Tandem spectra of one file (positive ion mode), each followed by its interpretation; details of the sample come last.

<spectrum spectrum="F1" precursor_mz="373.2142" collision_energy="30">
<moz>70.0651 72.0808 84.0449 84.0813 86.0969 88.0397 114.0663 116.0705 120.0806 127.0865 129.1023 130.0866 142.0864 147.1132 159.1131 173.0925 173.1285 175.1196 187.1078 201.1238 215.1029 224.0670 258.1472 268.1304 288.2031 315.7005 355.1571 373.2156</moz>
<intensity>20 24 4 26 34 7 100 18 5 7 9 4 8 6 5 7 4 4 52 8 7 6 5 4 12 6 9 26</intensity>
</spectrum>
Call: Possibly a dimer of the ion at 187.1078. Fragments with one fitting formula: 173.0925 C7H13N2O3+, 159.1131 C7H15N2O2+, 147.1132 C6H15N2O2+, 142.0864 C7H12NO2+, 129.1023 C6H13N2O+, 127.0865 C6H11N2O+, 116.0705 C5H10NO2+, 114.0663 C4H8N3O+, 88.0397 C3H6NO2+, 86.0969 C5H12N+, 84.0813 C5H10N+, 72.0808 C4H10N+, 70.0651 C4H8N+. Possible markers: 86.0969 (leucine or isoleucine immonium), 84.0813 (lysine or pipecolate immonium), 70.0651 (proline immonium). Observed at 253 s.

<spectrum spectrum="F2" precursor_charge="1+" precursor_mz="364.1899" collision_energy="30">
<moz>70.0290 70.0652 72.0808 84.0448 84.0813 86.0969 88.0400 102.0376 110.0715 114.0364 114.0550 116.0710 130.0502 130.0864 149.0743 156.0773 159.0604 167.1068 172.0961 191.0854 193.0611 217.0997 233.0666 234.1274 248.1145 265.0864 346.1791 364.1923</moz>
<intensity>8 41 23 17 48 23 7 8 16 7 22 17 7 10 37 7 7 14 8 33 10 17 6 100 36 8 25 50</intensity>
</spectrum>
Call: Neutral losses: H2O to 346.1791. Fragments with one fitting formula: 156.0773 C6H10N3O2+, 130.0864 C6H12NO2+, 130.0502 C5H8NO3+, 116.0710 C5H10NO2+, 114.0550 C5H8NO2+, 110.0715 C5H8N3+, 86.0969 C5H12N+, 84.0813 C5H10N+, 84.0448 C4H6NO+, 72.0808 C4H10N+, 70.0652 C4H8N+, 70.0290 C3H4NO+. Possible markers: 110.0715 (histidine immonium), 86.0969 (leucine or isoleucine immonium), 84.0813 (lysine or pipecolate immonium). Observed at 243 s.

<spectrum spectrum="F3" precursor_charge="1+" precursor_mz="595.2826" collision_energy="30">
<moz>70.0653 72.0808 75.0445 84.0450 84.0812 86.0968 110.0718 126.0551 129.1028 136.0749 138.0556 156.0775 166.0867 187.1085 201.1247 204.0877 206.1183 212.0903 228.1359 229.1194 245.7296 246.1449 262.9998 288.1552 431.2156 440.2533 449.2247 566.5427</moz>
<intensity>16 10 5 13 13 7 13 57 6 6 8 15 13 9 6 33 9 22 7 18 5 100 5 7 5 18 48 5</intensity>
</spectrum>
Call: Likely formula C24H42N4O13 ([M+H]+, ion C24H43N4O13+). Confidence 0.82. Observed at 255 s.
Fragment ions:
  70.0653 = C4H8N+
  72.0808 = C4H10N+
  75.0445 = C3H7O2+
  84.0450 = C4H6NO+
  84.0812 = C5H10N+
  86.0968 = C5H12N+
  110.0718 = C5H8N3+
  126.0551 = C6H8NO2+
  129.1028 = C6H13N2O+
  136.0749 = C8H10NO+
  138.0556 = C7H8NO2+
  156.0775 = C6H10N3O2+
  166.0867 = C9H12NO2+
  187.1085 = C8H15N2O3+
  204.0877 = C8H14NO5+
  206.1183 = C12H16NO2+
  212.0903 = C8H12N4O3+•
  229.1194 = C10H17N2O4+
  246.1449 = C10H20N3O4+
  262.9998 = C3H7N2O12+
  288.1552 = C12H22N3O5+
  440.2533 = C22H36N2O7+•
  449.2247 = C18H33N4O9+

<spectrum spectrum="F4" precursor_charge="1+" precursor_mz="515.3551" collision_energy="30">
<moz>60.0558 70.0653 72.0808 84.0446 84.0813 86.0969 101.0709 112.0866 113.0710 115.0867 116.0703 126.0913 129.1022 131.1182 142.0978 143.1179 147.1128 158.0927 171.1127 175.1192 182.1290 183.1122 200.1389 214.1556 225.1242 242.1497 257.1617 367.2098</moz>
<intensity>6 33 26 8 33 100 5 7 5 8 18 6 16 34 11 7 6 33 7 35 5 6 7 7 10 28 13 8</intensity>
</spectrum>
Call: Likely formula C24H46N6O6 ([M+H]+, ion C24H47N6O6+). Class: Polypeptides. This scan alone may not settle the call. Confidence 0.93. Observed at 247 s.
Ranked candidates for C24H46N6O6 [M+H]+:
  16% CC(N)C(=O)NC(C(=O)NC(C(=O)NC(C(=O)NC(CCCCN)C(=O)O)C(C)C)C(C)C)C(C)C (in silico)
  84% not listed
Fragment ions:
  70.0653 = C4H8N+
  72.0808 = C4H10N+
  84.0446 = C4H6NO+
  84.0813 = C5H10N+
  86.0969 = C5H12N+
  101.0709 = C4H9N2O+
  112.0866 = C5H10N3+
  113.0710 = C5H9N2O+
  115.0867 = C5H11N2O+
  116.0703 = C5H10NO2+
  126.0913 = C7H12NO+
  129.1022 = C6H13N2O+
  131.1182 = C6H15N2O+
  142.0978 = C6H12N3O+
  143.1179 = C7H15N2O+
  147.1128 = C6H15N2O2+
  158.0927 = C6H12N3O2+
  171.1127 = C8H15N2O2+
  175.1192 = C6H15N4O2+
  182.1290 = C9H16N3O+
  183.1122 = C9H15N2O2+
  200.1389 = C9H18N3O2+
  214.1556 = C10H20N3O2+
  225.1242 = C11H17N2O3+
  242.1497 = C11H20N3O3+
  257.1617 = C11H21N4O3+

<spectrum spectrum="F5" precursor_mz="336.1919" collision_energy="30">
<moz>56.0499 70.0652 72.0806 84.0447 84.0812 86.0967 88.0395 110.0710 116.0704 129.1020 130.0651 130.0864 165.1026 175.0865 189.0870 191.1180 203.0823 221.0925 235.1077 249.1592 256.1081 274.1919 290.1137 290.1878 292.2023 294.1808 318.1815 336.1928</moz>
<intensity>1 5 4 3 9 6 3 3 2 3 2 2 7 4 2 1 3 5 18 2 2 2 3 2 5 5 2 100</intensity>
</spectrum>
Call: Ion formula probably C17H26N3O4+. Confidence 0.78. The spectrum may be mixed. Observed at 232 s.
Fragment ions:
  56.0499 = C3H6N+
  70.0652 = C4H8N+
  72.0806 = C4H10N+
  84.0447 = C4H6NO+
  84.0812 = C5H10N+
  86.0967 = C5H12N+
  88.0395 = C3H6NO2+
  110.0710 = C5H8N3+
  116.0704 = C5H10NO2+
  129.1020 = C6H13N2O+
  130.0651 = C9H8N+
  130.0864 = C6H12NO2+
  165.1026 = C9H13N2O+
  175.0865 = C10H11N2O+
  189.0870 = C7H13N2O4+
  191.1180 = C11H15N2O+
  203.0823 = C11H11N2O2+
  221.0925 = C11H13N2O3+
  235.1077 = C12H15N2O3+
  249.1592 = C14H21N2O2+ loss of C3H5NO2
  256.1081 = C14H14N3O2+ loss of C3H12O2
  274.1919 = C16H24N3O+ loss of CH2O3
  292.2023 = C16H26N3O2+ loss of CO2
  294.1808 = C15H24N3O3+ loss of C2H2O
  318.1815 = C17H24N3O3+ loss of H2O
  336.1928 = C17H26N3O4+ precursor

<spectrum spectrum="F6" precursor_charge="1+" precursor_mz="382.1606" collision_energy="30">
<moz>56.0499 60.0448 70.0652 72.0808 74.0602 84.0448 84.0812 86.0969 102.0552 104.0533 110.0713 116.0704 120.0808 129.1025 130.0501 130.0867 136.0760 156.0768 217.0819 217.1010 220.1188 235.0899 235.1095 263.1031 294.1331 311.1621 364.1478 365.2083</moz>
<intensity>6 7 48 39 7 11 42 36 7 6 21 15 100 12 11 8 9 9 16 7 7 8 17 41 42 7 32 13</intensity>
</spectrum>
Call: Tentatively Phe-Asp-Thr, CC(O)C(NC(=O)C(CC(=O)O)NC(=O)C(N)Cc1ccccc1)C(=O)O or a related isomer (C17H23N3O7, [M+H]+). Confidence 0.51. The spectrum may be mixed. Observed at 263 s.
Ranked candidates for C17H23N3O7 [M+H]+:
  41% Phe-Asp-Thr, CC(O)C(NC(=O)C(CC(=O)O)NC(=O)C(N)Cc1ccccc1)C(=O)O
  5% Phe-Ser-Glu, NC(Cc1ccccc1)C(=O)NC(CO)C(=O)NC(CCC(=O)O)C(=O)O
  3% Ser-Phe-Glu, NC(CO)C(=O)NC(Cc1ccccc1)C(=O)NC(CCC(=O)O)C(=O)O
  51% not listed
Fragment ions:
  56.0499 = C3H6N+
  60.0448 = C2H6NO+
  70.0652 = C4H8N+
  72.0808 = C4H10N+
  74.0602 = C3H8NO+
  84.0448 = C4H6NO+
  84.0812 = C5H10N+
  86.0969 = C5H12N+
  102.0552 = C4H8NO2+
  110.0713 = C5H8N3+
  116.0704 = C5H10NO2+
  120.0808 = C8H10N+
  129.1025 = C6H13N2O+
  130.0501 = C5H8NO3+
  130.0867 = C6H12NO2+
  136.0760 = C8H10NO+
  156.0768 = C6H10N3O2+
  217.0819 = C8H13N2O5+
  220.1188 = C9H18NO5+
  263.1031 = C13H15N2O4+
  294.1331 = C15H20NO5+ loss of C2H4N2O2

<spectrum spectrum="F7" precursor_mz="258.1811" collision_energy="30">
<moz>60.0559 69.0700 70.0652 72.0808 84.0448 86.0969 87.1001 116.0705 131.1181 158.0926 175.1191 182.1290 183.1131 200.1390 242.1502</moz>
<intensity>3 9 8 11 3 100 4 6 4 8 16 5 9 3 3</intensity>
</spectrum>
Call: Ion formula probably C12H24N3O3+. Class: Carboxylic acids and derivatives. Confidence 0.61. Observed at 247 s.
Fragment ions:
  69.0700 = C5H9+
  70.0652 = C4H8N+
  72.0808 = C4H10N+
  86.0969 = C5H12N+
  116.0705 = C5H10NO2+
  131.1181 = C6H15N2O+
  158.0926 = C6H12N3O2+
  182.1290 = C9H16N3O+ loss of C3H8O2
  183.1131 = C9H15N2O2+ loss of C3H9NO

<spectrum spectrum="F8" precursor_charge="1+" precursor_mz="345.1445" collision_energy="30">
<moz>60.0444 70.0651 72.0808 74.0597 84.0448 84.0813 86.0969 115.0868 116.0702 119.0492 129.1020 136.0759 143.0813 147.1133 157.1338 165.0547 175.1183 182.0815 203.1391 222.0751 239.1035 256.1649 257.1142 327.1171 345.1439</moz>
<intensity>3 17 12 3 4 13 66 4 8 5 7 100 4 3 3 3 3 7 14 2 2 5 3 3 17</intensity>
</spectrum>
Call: [M+H]+ of C18H20N2O5; probably Tyr-Tyr, NC(Cc1ccc(O)cc1)C(=O)NC(Cc1ccc(O)cc1)C(=O)O or a near isomer. Class: Carboxylic acids and derivatives. Confidence 0.89. Observed at 256 s.
Ranked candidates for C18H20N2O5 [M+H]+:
  89% Tyr-Tyr, NC(Cc1ccc(O)cc1)C(=O)NC(Cc1ccc(O)cc1)C(=O)O
  11% not listed
Fragment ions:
  70.0651 = C4H8N+
  72.0808 = C4H10N+
  84.0813 = C5H10N+
  86.0969 = C5H12N+
  115.0868 = C5H11N2O+
  116.0702 = C5H10NO2+
  119.0492 = C8H7O+
  129.1020 = C6H13N2O+
  136.0759 = C8H10NO+
  182.0815 = C9H12NO3+
  345.1439 = C18H21N2O5+ precursor

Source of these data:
Instrument: Thermo Q Exactive Orbitrap
Run type: pooled QC
Sample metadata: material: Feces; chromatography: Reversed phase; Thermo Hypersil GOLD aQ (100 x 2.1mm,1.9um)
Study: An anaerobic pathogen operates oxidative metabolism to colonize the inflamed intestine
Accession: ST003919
